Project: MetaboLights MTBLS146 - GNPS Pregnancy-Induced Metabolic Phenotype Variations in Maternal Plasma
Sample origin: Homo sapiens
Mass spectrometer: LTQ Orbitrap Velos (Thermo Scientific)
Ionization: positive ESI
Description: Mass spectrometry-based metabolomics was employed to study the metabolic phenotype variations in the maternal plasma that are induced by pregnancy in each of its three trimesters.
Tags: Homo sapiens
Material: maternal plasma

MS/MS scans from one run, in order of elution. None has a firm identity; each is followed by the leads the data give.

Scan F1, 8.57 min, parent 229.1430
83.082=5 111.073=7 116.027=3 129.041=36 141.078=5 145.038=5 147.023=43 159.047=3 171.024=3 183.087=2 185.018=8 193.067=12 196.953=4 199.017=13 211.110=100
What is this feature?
Best ion formula, uncertain: C12H21O4+. This scan alone may not settle the call. Much of the strong signal is not assigned to this ion.

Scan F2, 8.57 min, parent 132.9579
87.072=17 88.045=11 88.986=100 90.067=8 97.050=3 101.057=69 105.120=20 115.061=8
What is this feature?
Likely inorganic or metal-containing ion. This scan alone may not settle the call. (p = 0.66)

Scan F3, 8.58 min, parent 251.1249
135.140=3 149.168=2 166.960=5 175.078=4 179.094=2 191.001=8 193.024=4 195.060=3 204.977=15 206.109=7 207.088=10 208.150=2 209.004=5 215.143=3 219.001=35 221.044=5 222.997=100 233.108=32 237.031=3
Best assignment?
Ion formula C12H20NaO4+; adduct and structure open. Another ion of the same compound would help confirm this. Much of the strong signal is not assigned to this ion.

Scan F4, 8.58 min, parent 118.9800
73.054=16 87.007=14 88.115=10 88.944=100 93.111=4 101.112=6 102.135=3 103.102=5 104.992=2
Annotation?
Likely inorganic or metal-containing ion. This scan alone may not settle the call. (p = 0.78)

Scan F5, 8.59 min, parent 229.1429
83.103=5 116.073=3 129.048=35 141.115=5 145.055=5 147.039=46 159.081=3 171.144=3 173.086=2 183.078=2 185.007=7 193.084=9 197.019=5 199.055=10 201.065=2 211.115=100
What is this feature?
Best ion formula, uncertain: C12H21O4+. This scan alone may not settle the call. Much of the strong signal is not assigned to this ion.

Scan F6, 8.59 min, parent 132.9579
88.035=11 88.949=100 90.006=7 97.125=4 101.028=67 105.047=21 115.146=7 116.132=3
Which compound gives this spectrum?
Likely inorganic or metal-containing ion. This scan alone may not settle the call. (p = 0.68)

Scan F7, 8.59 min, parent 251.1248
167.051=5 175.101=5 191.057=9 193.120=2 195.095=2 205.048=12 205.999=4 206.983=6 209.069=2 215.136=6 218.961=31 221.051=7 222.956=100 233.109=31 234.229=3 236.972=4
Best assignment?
Ion formula C12H20NaO4+; adduct and structure open. Another ion of the same compound would help confirm this. Much of the strong signal is not assigned to this ion.

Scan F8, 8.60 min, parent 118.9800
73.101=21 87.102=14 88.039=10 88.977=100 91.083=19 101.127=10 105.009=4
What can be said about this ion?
Likely inorganic or metal-containing ion. This scan alone may not settle the call. (p = 0.78)
